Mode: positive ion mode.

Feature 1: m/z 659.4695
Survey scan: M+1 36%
647.1841/5
290.8002/5
227.1755/9 C12H23N2O2+
219.0885/5
217.1552/8 C10H21N2O3+
199.1801/32 C11H23N2O+
199.1436/11 C10H19N2O2+
185.1667/7
183.1508/4
171.1489/20 C9H19N2O+
86.0963/100 C5H12N+
72.0806/77 C4H10N+
70.9778/5
70.0650/24 C4H8N+
-> Ion formula probably C32H63N6O8+. Elutes at 1.9 min. Energy setting: 50.
Candidates for C16H31N3O4 [2M+H]+, with the chance of each: Val-Leu-Val, CC(C)CC(NC(=O)C(N)C(C)C)C(=O)NC(C(=O)O)C(C)C: 0.18 | Val-Val-Ile, CCC(C)C(NC(=O)C(NC(=O)C(N)C(C)C)C(C)C)C(=O)O: 0.08 | Val-Ile-Val, CCC(C)C(NC(=O)C(N)C(C)C)C(=O)NC(C(=O)O)C(C)C: 0.05 | Val-Val-Leu, CC(C)CC(NC(=O)C(NC(=O)C(N)C(C)C)C(C)C)C(=O)O: 0.04 | something else: 0.65

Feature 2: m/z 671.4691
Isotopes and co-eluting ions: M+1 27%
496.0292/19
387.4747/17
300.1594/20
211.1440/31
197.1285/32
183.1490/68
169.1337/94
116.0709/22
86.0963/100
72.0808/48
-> Small ions: 169.1337 C9H17N2O+, 116.0709 C5H10NO2+, 86.0963 C5H12N+, 72.0808 C4H10N+. Often a marker: 86.0963 (leucine or isoleucine immonium); isomers are possible. Candidate ion formulas, none certain: C33H63N6O8+, score 0.35. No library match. Elutes at 1.9 min. Energy setting: 50.

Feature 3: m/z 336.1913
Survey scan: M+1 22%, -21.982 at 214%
219.1492/9 C13H19N2O+ (loss of C4H7NO3)
120.0807/100 C8H10N+
103.0542/5 C8H7+
72.0807/47 C4H10N+
55.0543/4 C4H7+
-> C17H26N3O4+; most likely C17H25N3O4 as [M+H]+. No structure assigned. Elutes at 1.9 min. Energy setting: 50.
Candidates for C17H25N3O4 [M+H]+, with the chance of each: Phe-Val-Ala, CC(NC(=O)C(NC(=O)C(N)Cc1ccccc1)C(C)C)C(=O)O: 0.30 | Val-Phe-Ala, CC(NC(=O)C(Cc1ccccc1)NC(=O)C(N)C(C)C)C(=O)O: 0.09 | Val-Ala-Phe, CC(NC(=O)C(N)C(C)C)C(=O)NC(Cc1ccccc1)C(=O)O: 0.04 | something else: 0.57

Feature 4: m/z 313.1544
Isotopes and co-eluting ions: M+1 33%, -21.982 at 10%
120.0807/100 C8H10N+ (loss of C10H11NO3)
103.0543/10 C8H7+
70.0649/8 C4H8N+
-> Likely Phe-Phe, NC(Cc1ccccc1)C(=O)NC(Cc1ccccc1)C(=O)O or a close isomer (C18H20N2O3, [M+H]+). Likely class: Carboxylic acids and derivatives. Elutes at 1.9 min. Energy setting: 50.
Candidates for C18H20N2O3 [M+H]+, with the chance of each: Phe-Phe, NC(Cc1ccccc1)C(=O)NC(Cc1ccccc1)C(=O)O: 0.82 | something else: 0.18

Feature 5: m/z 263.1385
136.0756/6 C8H10NO+ (loss of C6H9NO2)
132.1020/5 C6H14NO2+ (loss of C8H5NO)
120.0807/38 C8H10N+ (loss of C6H9NO3)
116.0705/23 C5H10NO2+ (loss of C9H9NO)
104.0528/43
103.0543/4 C8H7+ (loss of C6H12N2O3)
86.0964/39 C5H12N+ (loss of C9H7NO3)
74.0600/6 C3H8NO+ (loss of C11H11NO2)
70.0650/100 C4H8N+ (loss of C10H11NO3)
69.0699/5 C5H9+ (loss of C9H10N2O3)
61.0106/40
56.0494/65 C3H6N+
-> C14H19N2O3+; most likely C14H18N2O3 as [M+H]+. No structure assigned. This scan alone may not settle the call. The spectrum may be mixed. Elutes at 1.9 min. Energy setting: 50.
Candidates for C14H18N2O3 [M+H]+, with the chance of each: Prolylyphenylalanine, O=C(O)C(Cc1ccccc1)NC(=O)C1CCCN1: 0.24 | something else: 0.76

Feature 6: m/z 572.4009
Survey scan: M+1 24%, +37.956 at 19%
358.8464/6
229.1541/15 C11H21N2O3+
199.1794/7 C11H23N2O+
185.0640/6
86.0964/54 C5H12N+
72.0809/9 C4H10N+
70.0650/100 C4H8N+
-> Ion formula probably C28H54N5O7+. The call may need more than this one scan. Elutes at 2.0 min. Energy setting: 50.

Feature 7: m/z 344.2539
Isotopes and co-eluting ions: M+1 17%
199.1803/13 C11H23N2O+ (loss of C6H11NO3)
86.0963/100 C5H12N+
72.0807/10 C4H10N+
69.0698/5 C5H9+
-> [M+H]+ of C17H33N3O4; a weak lead is Leu-Ile-Val, CCC(C)C(NC(=O)C(N)CC(C)C)C(=O)NC(C(=O)O)C(C)C or something close to it. Elutes at 2.0 min. Energy setting: 50.
Candidates for C17H33N3O4 [M+H]+, with the chance of each: Ile-Ile-Val, CCC(C)C(N)C(=O)NC(C(=O)NC(C(=O)O)C(C)C)C(C)CC: 0.18 | Leu-Ile-Val, CCC(C)C(NC(=O)C(N)CC(C)C)C(=O)NC(C(=O)O)C(C)C: 0.07 | Ile-Leu-Val, CCC(C)C(N)C(=O)NC(CC(C)C)C(=O)NC(C(=O)O)C(C)C: 0.07 | Leu-Leu-Val, CC(C)CC(N)C(=O)NC(CC(C)C)C(=O)NC(C(=O)O)C(C)C: 0.05 | something else: 0.63

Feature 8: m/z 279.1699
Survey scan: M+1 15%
120.0807/100 C8H10N+ (loss of C7H13NO3)
103.0543/6 C8H7+ (loss of C7H16N2O3)
86.0964/56 C5H12N+ (loss of C10H11NO3)
-> [M+H]+ of C15H22N2O3; a weak lead is H-Phe-Leu-OH, CC(C)CC(NC(=O)C(N)Cc1ccccc1)C(=O)O or something close to it. Likely class: Carboxylic acids and derivatives. Elutes at 2.0 min. Energy setting: 50.

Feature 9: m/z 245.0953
86.0964/100 C5H12N+ (loss of C5H5NO3S)
69.0698/6 C5H9+ (loss of C5H8N2O3S)
-> C10H17N2O3S+; most likely C10H16N2O3S as [M+H]+. No structure assigned. Likely class: Carboxylic acids and derivatives. The spectrum may be mixed. Elutes at 2.0 min. Energy setting: 50.
Candidates for C10H16N2O3S [M+H]+, with the chance of each: Cyclo(L-Pro-OMet), C[S+]([O-])CCC1NC(=O)C2CCCN2C1=O: 0.15 | something else: 0.85

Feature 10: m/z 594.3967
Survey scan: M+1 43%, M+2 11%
443.3980/37 C27H49N5+•
442.2557/46
251.1504/100 C12H19N4O2+
218.8670/46
214.1869/37
110.0715/74 C5H8N3+
86.0970/49 C5H12N+
72.0808/48 C4H10N+
-> Ion formula probably C29H52N7O6+. Elutes at 2.0 min. Energy setting: 50.
Candidates for C29H51N7O6 [M+H]+, with the chance of each: CC(C)CC(N)C(=O)NC(Cc1cnc[nH]1)C(=O)NC(CC(C)C)C(=O)NC(C(=O)NC(CC(C)C)C(=O)O)C(C)C (in silico): 0.12 | something else: 0.88

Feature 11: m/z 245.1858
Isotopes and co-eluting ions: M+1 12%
86.0963/100 C5H12N+ (loss of C7H13NO3)
69.0697/6 C5H9+ (loss of C7H16N2O3)
-> [M+H]+ of C12H24N2O3; a weak lead is H-Leu-Ile-OH, CCC(C)C(NC(=O)C(N)CC(C)C)C(=O)O or something close to it. Likely class: Carboxylic acids and derivatives. Elutes at 2.0 min. Energy setting: 50.
Candidates for C12H24N2O3 [M+H]+, with the chance of each: Isoleucylisoleucine, CCC(C)C(N)C(=O)NC(C(=O)O)C(C)CC: 0.06 | Leucylleucine, CC(C)CC(N)C(=O)NC(CC(C)C)C(=O)O: 0.05 | H-Leu-Ile-OH, CCC(C)C(NC(=O)C(N)CC(C)C)C(=O)O: 0.05 | H-Ile-Leu-OH, CCC(C)C(N)C(=O)NC(CC(C)C)C(=O)O: 0.04 | something else: 0.80

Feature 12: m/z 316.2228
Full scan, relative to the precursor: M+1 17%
171.1493/18 C9H19N2O+ (loss of C6H11NO3)
86.0963/7 C5H12N+
72.0807/100 C4H10N+
55.0541/8 C4H7+
-> Likely CC(C)C(N)C(=O)NC(C(=O)NC(C(=O)O)C(C)C)C(C)C or a close isomer (C15H29N3O4, [M+H]+). Likely class: Polypeptides. Elutes at 2.0 min. Energy setting: 50.
Candidates for C15H29N3O4 [M+H]+, with the chance of each: CC(C)C(N)C(=O)NC(C(=O)NC(C(=O)O)C(C)C)C(C)C: 0.77 | something else: 0.23

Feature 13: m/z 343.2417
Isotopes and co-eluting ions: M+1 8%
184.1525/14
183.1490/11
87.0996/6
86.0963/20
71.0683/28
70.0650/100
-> [M+H]+ of C17H31N3O4; a weak lead is diprotin A, CCC(C)C(N)C(=O)N1CCCC1C(=O)NC(C(=O)O)C(C)CC or something close to it. Likely class: Carboxylic acids and derivatives. The selected precursor is its M+1 isotope peak. Elutes at 2.0 min. Energy setting: 50.

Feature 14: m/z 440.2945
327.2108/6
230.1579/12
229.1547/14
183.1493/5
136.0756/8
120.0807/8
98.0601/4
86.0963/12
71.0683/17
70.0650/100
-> C22H39N4O5+; most likely C22H38N4O5 as [M+H]+. No structure assigned. Likely class: Polypeptides. The selected precursor is its M+1 isotope peak. Elutes at 2.0 min. Energy setting: 50.

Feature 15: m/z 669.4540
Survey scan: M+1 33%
229.1555/16
211.1445/43 C11H19N2O2+
197.1280/12 C10H17N2O2+
183.1490/100 C10H19N2O+
169.1340/32 C9H17N2O+
137.0670/9
86.0963/74 C5H12N+
72.0808/17 C4H10N+
-> Ion formula probably C33H61N6O8+. Elutes at 2.0 min. Energy setting: 50.

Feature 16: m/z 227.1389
181.0971/5 C9H13N2O2+ (loss of C2H6O)
86.0963/100 C5H12N+ (loss of C6H7NO3)
84.0443/11 C4H6NO+ (loss of C7H13NO2)
70.0650/42 C4H8N+ (loss of C7H11NO3)
69.0698/9 C5H9+ (loss of C6H10N2O3)
-> C11H19N2O3+; most likely C11H18N2O3 as [M+H]+. No structure assigned. Likely class: Carboxylic acids and derivatives. The spectrum may be mixed. Elutes at 2.0 min. Energy setting: 50.
Candidates for C11H18N2O3 [M+H]+, with the chance of each: CCC(C)C1NC(=O)C2C(O)CCN2C1=O: 0.08 | CCC(C)C1NC(=O)C2CCC(O)N2C1=O: 0.05 | cyclo(2-Hydroxy-Pro-Leu), CC(C)CC1NC(=O)C2(O)CCCN2C1=O: 0.04 | Staphyloamide A, CCC(C)C1NC(=O)C2(O)CCCN2C1=O: 0.04 | CC(C)CC1NC(=O)C2C(O)CCN2C1=O: 0.03 | something else: 0.76

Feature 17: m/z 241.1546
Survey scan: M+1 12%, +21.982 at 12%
70.0650/100 C4H8N+ (loss of C8H13NO3)
-> C12H21N2O3+; most likely C12H20N2O3 as [M+H]+. No structure assigned. Likely class: Carboxylic acids and derivatives. Elutes at 2.0 min. Energy setting: 50.
Candidates for C12H20N2O3 [M+H]+, with the chance of each: O=C(NC1(C(=O)O)CCCCC1)C1CCCN1: 0.41 | something else: 0.59

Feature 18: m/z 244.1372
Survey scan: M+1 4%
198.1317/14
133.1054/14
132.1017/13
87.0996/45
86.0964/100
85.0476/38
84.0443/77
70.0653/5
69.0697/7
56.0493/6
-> The ion is C11H19N2O4+. The selected precursor is its M+1 isotope peak. Elutes at 2.0 min. Energy setting: 50.

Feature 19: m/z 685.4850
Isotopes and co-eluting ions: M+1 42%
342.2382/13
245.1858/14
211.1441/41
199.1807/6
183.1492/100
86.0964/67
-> Small ions: 86.0964 C5H12N+. Often a marker: 86.0964 (leucine or isoleucine immonium); isomers are possible. No formula scored well. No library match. Elutes at 2.0 min. Energy setting: 50.

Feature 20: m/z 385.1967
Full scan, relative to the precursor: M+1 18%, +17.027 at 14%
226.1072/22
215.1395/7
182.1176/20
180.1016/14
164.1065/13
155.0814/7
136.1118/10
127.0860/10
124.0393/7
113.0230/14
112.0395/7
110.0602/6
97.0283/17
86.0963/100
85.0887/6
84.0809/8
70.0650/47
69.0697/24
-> Mass differences fit C8H13NO5 to 182.1176. Candidate ion formulas, none certain: C18H29N2O7+, score 0.82. If right, neutral C18H28N2O7, [M+H]+. Assuming C18H29N2O7+: assigned ions: 226.1072 C11H16NO4+, 215.1395 C10H19N2O3+, 182.1176 C10H16NO2+, 180.1016 C10H14NO2+, 164.1065 C10H14NO+, 155.0814 C7H11N2O2+, 136.1118 C9H14N+, 127.0860 C6H11N2O+, 124.0393 C6H6NO2+, 113.0230 C5H5O3+, 112.0395 C5H6NO2+, 110.0602 C6H8NO+, 97.0283 C5H5O2+, 86.0963 C5H12N+, 84.0809 C5H10N+, 70.0650 C4H8N+, 69.0697 C5H9+. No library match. Elutes at 2.0 min. Energy setting: 50.

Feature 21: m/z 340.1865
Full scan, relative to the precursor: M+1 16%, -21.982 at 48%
209.0924/7 C10H13N2O3+ (loss of C6H13NO2)
181.0969/21 C9H13N2O2+ (loss of C7H13NO3)
132.1020/7 C6H14NO2+
86.0963/31 C5H12N+
84.0443/28 C4H6NO+
70.0650/100 C4H8N+
-> [M+H]+ of C16H25N3O5; a weak lead is CCC(C)C(NC(=O)C1CCC(=O)N1)C(=O)N1CCCC1C(=O)O or something close to it. Elutes at 2.0 min. Energy setting: 50.
Candidates for C16H25N3O5 [M+H]+, with the chance of each: CCC(C)C(NC(=O)C1CCC(=O)N1)C(=O)N1CCCC1C(=O)O: 0.06 | CC(C)CC(NC(=O)C1CCCN1C(=O)C1CCC(=O)N1)C(=O)O (in silico): 0.03 | CCC(C)C(NC(=O)C1CCCN1C(=O)C1CCC(=O)N1)C(=O)O (in silico): 0.03 | something else: 0.88

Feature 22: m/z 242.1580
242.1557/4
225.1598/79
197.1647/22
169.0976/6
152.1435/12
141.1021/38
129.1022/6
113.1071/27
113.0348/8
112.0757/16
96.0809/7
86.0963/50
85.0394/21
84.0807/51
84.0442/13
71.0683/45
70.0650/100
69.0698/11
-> Ion formula probably C12H21N2O3+. The selected precursor is its M+1 isotope peak. The spectrum may be mixed. Elutes at 2.0 min. Energy setting: 50.

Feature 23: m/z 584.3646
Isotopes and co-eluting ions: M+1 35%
461.9394/4
245.1869/7
209.0936/5
132.1008/5
96.0360/4
86.0963/100 C5H12N+
70.0649/21 C4H8N+
-> Ion formula probably C28H50N5O8+. Elutes at 2.0 min. Energy setting: 50.

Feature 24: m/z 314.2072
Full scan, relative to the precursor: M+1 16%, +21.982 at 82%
169.1334/22 C9H17N2O+ (loss of C6H11NO3)
120.0804/5 C8H10N+ (loss of C7H18N2O4)
86.0962/6 C5H12N+
72.0807/14 C4H10N+
70.0650/100 C4H8N+
-> [M+H]+ of C15H27N3O4; a weak lead is Pro-Val-Val, CC(C)C(NC(=O)C(NC(=O)C1CCCN1)C(C)C)C(=O)O or something close to it. Elutes at 2.0 min. Energy setting: 50.
Candidates for C15H27N3O4 [M+H]+, with the chance of each: Pro-Val-Val, CC(C)C(NC(=O)C(NC(=O)C1CCCN1)C(C)C)C(=O)O: 0.67 | something else: 0.33

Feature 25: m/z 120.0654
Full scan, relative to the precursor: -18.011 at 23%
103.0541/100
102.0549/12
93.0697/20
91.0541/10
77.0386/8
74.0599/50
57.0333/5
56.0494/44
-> The ion is C4H10NO3+. Elutes at 2.0 min. Energy setting: 50.

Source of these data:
Species: Escherichia coli
Acquired on: Thermo Orbitrap Exploris 240
Time: 0 h
Strain: clinical isolate
Material: culture supernatant
Treatment: untreated growth control
Data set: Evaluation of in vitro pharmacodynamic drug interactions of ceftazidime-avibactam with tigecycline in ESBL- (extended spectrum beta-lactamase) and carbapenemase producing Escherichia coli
